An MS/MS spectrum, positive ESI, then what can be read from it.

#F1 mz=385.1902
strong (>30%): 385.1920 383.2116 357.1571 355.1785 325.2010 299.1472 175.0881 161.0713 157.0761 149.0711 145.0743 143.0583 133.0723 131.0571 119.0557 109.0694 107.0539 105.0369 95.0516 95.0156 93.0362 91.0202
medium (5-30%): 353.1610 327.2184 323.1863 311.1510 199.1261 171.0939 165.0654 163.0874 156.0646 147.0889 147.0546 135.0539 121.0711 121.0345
Mass differences fit C2H4 to 357.1571, CH2O to 355.1785. Fragments with one fitting formula: 157.0761 C10H9N2+. Retention time: 5.3 min.

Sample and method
Species: Sarcophyton glaucum
Acquired on: maXis
Extract: dichloromethane-methanol (1:1)
Latitude and longitude as deposited: 7.21 N, 134.38 E
Setting: Neco Channel
Strain: S. glaucum clade D
Method: C18 reverse phase, ESI positive, maXis
Material: soft coral crude extract
Dataset: Sarcophyton coral samples from Palau
Repository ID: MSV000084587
